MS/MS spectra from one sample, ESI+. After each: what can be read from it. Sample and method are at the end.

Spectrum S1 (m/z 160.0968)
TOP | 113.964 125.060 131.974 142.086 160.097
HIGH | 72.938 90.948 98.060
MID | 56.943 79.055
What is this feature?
Best ion formula, uncertain: C7H14NO3+. Some main peaks are unassigned, so the spectrum may be mixed. tR 0.8 min.

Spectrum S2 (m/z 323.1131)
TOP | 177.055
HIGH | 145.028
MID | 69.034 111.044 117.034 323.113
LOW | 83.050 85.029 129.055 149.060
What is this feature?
[M+H-H2O]+ of C16H20O8; a weak lead is COc1cc(C=CC(=O)OC2C(C)OC(O)C(O)C2O)ccc1O or something close to it. Class: Cinnamic acids and derivatives. Estimated probability 0.52. tR 1.3 min.
Peak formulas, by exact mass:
- 69.034 C4H5O+
- 83.050 C5H7O+
- 111.044 C6H7O2+
- 117.034 C8H5O+
- 145.028 C9H5O2+ (C7H14O5 lost)
- 177.055 C10H9O3+ (C6H10O4 lost)
- 323.113 C16H19O7+ precursor
Chance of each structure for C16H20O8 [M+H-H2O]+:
- COc1cc(C=CC(=O)OC2C(C)OC(O)C(O)C2O)ccc1O: 0.40
- COc1cc(C=CC(=O)OC2C(O)C(C)OC(O)C2O)ccc1O: 0.06
- COc1cc(C=CC(=O)OC2C(O)OC(C)C(O)C2O)ccc1O: 0.06
- none of these: 0.48

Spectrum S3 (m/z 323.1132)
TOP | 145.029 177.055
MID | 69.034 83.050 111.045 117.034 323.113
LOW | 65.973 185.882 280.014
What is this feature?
[M+H-H2O]+ of C16H20O8; a weak lead is COc1cc(C=CC(=O)OC2C(C)OC(O)C(O)C2O)ccc1O or something close to it. Class: Cinnamic acids and derivatives. Estimated probability 0.52. tR 1.7 min.
Peak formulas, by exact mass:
- 69.034 C4H5O+
- 83.050 C5H7O+
- 111.045 C6H7O2+
- 117.034 C8H5O+
- 145.029 C9H5O2+ (C7H14O5 lost)
- 177.055 C10H9O3+ (C6H10O4 lost)
- 323.113 C16H19O7+ precursor
Chance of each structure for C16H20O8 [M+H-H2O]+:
- COc1cc(C=CC(=O)OC2C(C)OC(O)C(O)C2O)ccc1O: 0.40
- COc1cc(C=CC(=O)OC2C(O)C(C)OC(O)C2O)ccc1O: 0.06
- COc1cc(C=CC(=O)OC2C(O)OC(C)C(O)C2O)ccc1O: 0.06
- none of these: 0.48

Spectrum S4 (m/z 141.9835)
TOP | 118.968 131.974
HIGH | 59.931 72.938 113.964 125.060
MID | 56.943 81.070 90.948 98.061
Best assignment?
Likely chromium adduct ion: CrC2H6N2O2+. Estimated probability 0.71. tR 4.0 min.

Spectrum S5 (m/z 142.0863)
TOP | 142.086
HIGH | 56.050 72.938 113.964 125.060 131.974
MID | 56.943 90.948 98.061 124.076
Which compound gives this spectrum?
The ion is C7H12NO2+. Estimated probability 0.96. tR 0.4 min.
Peak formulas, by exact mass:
- 56.050 C3H6N+ (C4H6O2 lost)
- 98.061 C5H8NO+ (C2H4O lost)
- 124.076 C7H10NO+ (H2O lost)
- 125.060 C7H9O2+ (NH3 lost)
- 142.086 C7H12NO2+ precursor
Chance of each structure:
- Icofungipen, C=C1CC(N)C(C(=O)O)C1 as [M+H]+: 0.11
- 8-azabicyclo[3.2.1]octane-1,2,7-triol, OC1CCC2CC(O)C1(O)N2 as [M+H-H2O]+: 0.09
- none of these: 0.80

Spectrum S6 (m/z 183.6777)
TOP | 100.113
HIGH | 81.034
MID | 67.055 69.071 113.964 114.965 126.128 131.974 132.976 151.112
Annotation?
No confident match or formula. tR 1.9 min.

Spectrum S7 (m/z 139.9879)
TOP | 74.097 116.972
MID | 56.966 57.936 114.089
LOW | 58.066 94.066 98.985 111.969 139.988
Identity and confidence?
Reads as inorganic or metal-containing ion. A better scan would help confirm this. Estimated probability 0.78. tR 4.1 min.

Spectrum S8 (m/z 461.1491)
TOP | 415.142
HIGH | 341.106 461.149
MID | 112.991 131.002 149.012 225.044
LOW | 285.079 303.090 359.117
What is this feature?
Tentative formulas, best first: C21H25N4O6S+, score 0.50. tR 2.5 min.

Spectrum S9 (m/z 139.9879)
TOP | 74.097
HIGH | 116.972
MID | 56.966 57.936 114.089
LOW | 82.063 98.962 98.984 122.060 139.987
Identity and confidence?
Reads as inorganic or metal-containing ion. A better scan would help confirm this. Estimated probability 0.78. tR 3.7 min.

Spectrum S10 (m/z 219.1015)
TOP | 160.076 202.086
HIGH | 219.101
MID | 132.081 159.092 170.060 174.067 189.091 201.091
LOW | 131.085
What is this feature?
The ion is C13H15O3+. A better scan would help confirm this. Some main peaks are unassigned, so the spectrum may be mixed. tR 1.2 min.

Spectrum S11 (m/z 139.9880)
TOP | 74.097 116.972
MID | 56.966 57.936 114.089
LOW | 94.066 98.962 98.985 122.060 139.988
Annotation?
Reads as inorganic or metal-containing ion. A better scan would help confirm this. Estimated probability 0.78. tR 3.8 min.

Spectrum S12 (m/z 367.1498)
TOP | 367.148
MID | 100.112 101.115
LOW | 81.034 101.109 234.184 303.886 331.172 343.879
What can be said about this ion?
Low-mass fragments fit 100.112 C6H14N+, 81.034 C5H5O+. tR 2.0 min.

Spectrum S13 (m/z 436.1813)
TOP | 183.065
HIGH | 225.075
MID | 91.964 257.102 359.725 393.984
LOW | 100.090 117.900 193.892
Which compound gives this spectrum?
Tentative formulas, best first: C18H30NO11+, score 0.74. Top candidate: [M+NH4]+ of C18H26O11. If C18H30NO11+: peaks explained: 257.102 C12H17O6+, 225.075 C11H13O5+, 183.065 C9H11O4+. tR 1.4 min.

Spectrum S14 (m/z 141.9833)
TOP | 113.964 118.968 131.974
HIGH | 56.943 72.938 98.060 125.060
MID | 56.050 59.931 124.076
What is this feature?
Likely chromium adduct ion: CrC2H6N2O2+. Estimated probability 0.71. tR 3.7 min.

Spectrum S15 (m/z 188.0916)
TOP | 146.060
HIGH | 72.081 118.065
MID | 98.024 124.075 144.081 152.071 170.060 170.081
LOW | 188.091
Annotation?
Best ion formula, uncertain: C8H14NO4+. A better scan would help confirm this. tR 0.8 min.

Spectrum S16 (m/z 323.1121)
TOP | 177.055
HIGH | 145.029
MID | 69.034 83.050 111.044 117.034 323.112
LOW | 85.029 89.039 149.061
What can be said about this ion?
[M+H-H2O]+ of C16H20O8; a weak lead is COc1cc(C=CC(=O)OC2C(C)OC(O)C(O)C2O)ccc1O or something close to it. Class: Cinnamic acids and derivatives. Estimated probability 0.52. tR 1.9 min.
Peak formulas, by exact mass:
- 69.034 C4H5O+
- 83.050 C5H7O+
- 111.044 C6H7O2+
- 117.034 C8H5O+
- 145.029 C9H5O2+ (C7H14O5 lost)
- 177.055 C10H9O3+ (C6H10O4 lost)
- 323.112 C16H19O7+ precursor
Chance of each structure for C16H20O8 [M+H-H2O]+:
- COc1cc(C=CC(=O)OC2C(C)OC(O)C(O)C2O)ccc1O: 0.40
- COc1cc(C=CC(=O)OC2C(O)C(C)OC(O)C2O)ccc1O: 0.06
- COc1cc(C=CC(=O)OC2C(O)OC(C)C(O)C2O)ccc1O: 0.06
- none of these: 0.48

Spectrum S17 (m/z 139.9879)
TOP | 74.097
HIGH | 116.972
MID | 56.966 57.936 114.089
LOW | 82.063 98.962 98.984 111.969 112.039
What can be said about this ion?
Reads as inorganic or metal-containing ion. A better scan would help confirm this. Estimated probability 0.78. tR 3.3 min.

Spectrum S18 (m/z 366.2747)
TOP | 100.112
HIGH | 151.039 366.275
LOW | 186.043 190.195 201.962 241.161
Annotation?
C20H36N3O3+; most likely C20H35N3O3 as [M+H]+. No structure assigned. Estimated probability 0.76. tR 0.6 min.
Peak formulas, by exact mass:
- 100.112 C6H14N+
- 151.039 C8H7O3+
- 366.275 C20H36N3O3+ precursor
Chance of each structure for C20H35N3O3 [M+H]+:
- COc1cc(C(=O)N(CCCCN(C)C)CCCCN(C)C)ccc1O (in silico): 0.20
- none of these: 0.80

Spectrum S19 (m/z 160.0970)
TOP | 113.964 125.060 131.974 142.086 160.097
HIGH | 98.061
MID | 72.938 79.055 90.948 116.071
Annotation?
Best ion formula, uncertain: C7H14NO3+. Estimated probability 0.71. tR 0.5 min.
Peak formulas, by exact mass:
- 79.055 C6H7+ (CH7NO3 lost)
- 98.061 C5H8NO+ (C2H6O2 lost)
- 116.071 C5H10NO2+ (C2H4O lost)
- 125.060 C7H9O2+ (H2O + NH3 lost)
- 142.086 C7H12NO2+ (H2O lost)
- 160.097 C7H14NO3+ precursor

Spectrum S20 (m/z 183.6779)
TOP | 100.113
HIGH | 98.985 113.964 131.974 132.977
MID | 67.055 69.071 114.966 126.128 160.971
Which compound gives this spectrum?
No annotation. tR 1.8 min.

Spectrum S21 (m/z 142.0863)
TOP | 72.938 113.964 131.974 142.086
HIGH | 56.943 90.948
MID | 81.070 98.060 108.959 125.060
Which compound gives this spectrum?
The ion is C7H12NO2+. Some main peaks are unassigned, so the spectrum may be mixed. tR 0.6 min.

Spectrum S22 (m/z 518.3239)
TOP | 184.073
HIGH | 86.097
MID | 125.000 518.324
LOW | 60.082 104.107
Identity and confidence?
C26H49NO7P+; most likely C26H48NO7P as [M+H]+. No structure assigned. Class: Glycerophospholipids. Estimated probability 0.78. tR 4.0 min.
Peak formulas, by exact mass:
- 60.082 C3H10N+
- 86.097 C5H12N+
- 125.000 C2H6O4P+
- 184.073 C5H15NO4P+
- 518.324 C26H49NO7P+ precursor

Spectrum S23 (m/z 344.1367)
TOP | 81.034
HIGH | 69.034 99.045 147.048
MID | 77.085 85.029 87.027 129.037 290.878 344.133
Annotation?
Best ion formula, uncertain: C12H26NO8S+. This ion alone may not settle the call. Estimated probability 0.74. tR 0.5 min.
Peak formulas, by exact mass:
- 69.034 C4H5O+
- 81.034 C5H5O+
- 85.029 C4H5O2+
- 87.027 C4H7S+
- 99.045 C5H7O2+
- 129.037 C6H9OS+
- 147.048 C6H11O2S+ (C6H15NO6 lost)

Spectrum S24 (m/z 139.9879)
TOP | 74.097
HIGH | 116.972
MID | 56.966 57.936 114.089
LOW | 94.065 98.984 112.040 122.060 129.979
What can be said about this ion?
Reads as inorganic or metal-containing ion. A better scan would help confirm this. Estimated probability 0.78. tR 3.1 min.

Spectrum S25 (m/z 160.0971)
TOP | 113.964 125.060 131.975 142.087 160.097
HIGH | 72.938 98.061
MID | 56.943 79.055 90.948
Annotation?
Best ion formula, uncertain: C7H14NO3+. tR 1.0 min.

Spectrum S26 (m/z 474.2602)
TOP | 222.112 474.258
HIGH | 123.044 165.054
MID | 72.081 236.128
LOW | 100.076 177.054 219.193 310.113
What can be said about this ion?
Likely Di-dihydrocaffeoyl spermidine, O=C(CCc1ccc(O)c(O)c1)NCCCCNCCCNC(=O)CCc1ccc(O)c(O)c1 (C25H35N3O6, [M+H]+). Class: Phenols. Estimated probability 0.82. tR 1.1 min.
Peak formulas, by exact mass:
- 72.081 C4H10N+
- 123.044 C7H7O2+ from *Cc1ccc(O)c(O)c1
- 165.054 C9H9O3+ from *C(=O)CCc1ccc(O)c(O)c1
- 222.112 C12H16NO3+ from *CCCNC(=O)CCc1ccc(O)c(O)c1
- 236.128 C13H18NO3+ from *CCCCNC(=O)CCc1ccc(O)c(O)c1
- 474.258 C25H36N3O6+ precursor
Chance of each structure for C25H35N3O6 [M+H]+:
- Di-dihydrocaffeoyl spermidine, O=C(CCc1ccc(O)c(O)c1)NCCCCNCCCNC(=O)CCc1ccc(O)c(O)c1: 0.82
- NCCCCN(CCCNC(=O)CCc1ccc(O)c(O)c1)C(=O)CCc1ccc(O)c(O)c1: 0.06
- NCCCNCCCCN(C(=O)CCc1ccc(O)c(O)c1)C(=O)CCc1ccc(O)c(O)c1: 0.03
- NCCCN(CCCCNC(=O)CCc1ccc(O)c(O)c1)C(=O)CCc1ccc(O)c(O)c1: 0.03
- none of these: 0.06

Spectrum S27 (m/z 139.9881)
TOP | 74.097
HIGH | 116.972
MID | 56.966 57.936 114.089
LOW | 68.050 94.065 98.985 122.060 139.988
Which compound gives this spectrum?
Reads as inorganic or metal-containing ion. A better scan would help confirm this. Estimated probability 0.78. tR 3.6 min.

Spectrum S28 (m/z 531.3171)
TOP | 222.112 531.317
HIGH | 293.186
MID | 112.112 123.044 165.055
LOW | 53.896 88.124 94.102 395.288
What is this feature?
Likely Kukoamine A, O=C(CCc1ccc(O)c(O)c1)NCCCNCCCCNCCCNC(=O)CCc1ccc(O)c(O)c1 (C28H42N4O6, [M+H]+). Class: Phenols. Estimated probability 0.82. tR 1.6 min.
Peak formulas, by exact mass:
- 112.112 C7H14N+
- 123.044 C7H7O2+ from *Cc1ccc(O)c(O)c1
- 165.055 C9H9O3+ from *C(=O)CCc1ccc(O)c(O)c1
- 222.112 C12H16NO3+ from *CCCNC(=O)CCc1ccc(O)c(O)c1
- 293.186 C16H25N2O3+ from *CCCCNCCCNC(=O)CCc1ccc(O)c(O)c1
- 531.317 C28H43N4O6+ precursor
Chance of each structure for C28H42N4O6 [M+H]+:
- Kukoamine A, O=C(CCc1ccc(O)c(O)c1)NCCCNCCCCNCCCNC(=O)CCc1ccc(O)c(O)c1: 0.82
- Kukoamine B, NCCCN(CCCCNCCCNC(=O)CCc1ccc(O)c(O)c1)C(=O)CCc1ccc(O)c(O)c1: 0.14
- none of these: 0.04

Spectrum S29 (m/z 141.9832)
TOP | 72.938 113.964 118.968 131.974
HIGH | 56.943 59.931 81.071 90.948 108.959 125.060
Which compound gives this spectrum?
Likely chromium adduct ion: CrC2H6N2O2+. Estimated probability 0.71. tR 3.5 min.

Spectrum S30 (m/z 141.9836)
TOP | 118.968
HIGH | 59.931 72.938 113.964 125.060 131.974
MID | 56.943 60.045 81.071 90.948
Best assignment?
Likely chromium adduct ion: CrC2H6N2O2+. Estimated probability 0.71. tR 3.9 min.

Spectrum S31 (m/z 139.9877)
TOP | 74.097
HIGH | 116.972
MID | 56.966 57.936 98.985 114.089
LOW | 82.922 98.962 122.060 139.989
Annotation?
Reads as inorganic or metal-containing ion. A better scan would help confirm this. Estimated probability 0.78. tR 3.4 min.

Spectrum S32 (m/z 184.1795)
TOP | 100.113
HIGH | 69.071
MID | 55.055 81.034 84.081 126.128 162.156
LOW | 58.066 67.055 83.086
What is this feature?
Low-mass fragments fit 126.128 C8H16N+, 100.113 C6H14N+. tR 1.9 min.

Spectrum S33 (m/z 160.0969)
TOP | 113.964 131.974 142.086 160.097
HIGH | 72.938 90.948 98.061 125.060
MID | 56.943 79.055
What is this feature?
Best ion formula, uncertain: C7H14NO3+. tR 1.2 min.

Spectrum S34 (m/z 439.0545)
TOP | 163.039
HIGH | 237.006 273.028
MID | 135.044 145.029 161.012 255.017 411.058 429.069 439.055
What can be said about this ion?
Likely calcium adduct ion: CaC17H19O11+. Estimated probability 0.75. tR 0.7 min.

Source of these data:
Organism or sample type: Solanum tuberosum
Instrument: Orbitrap
Extract: methanol with 1% acetic acid
Material: tuber skin (periderm)
MassIVE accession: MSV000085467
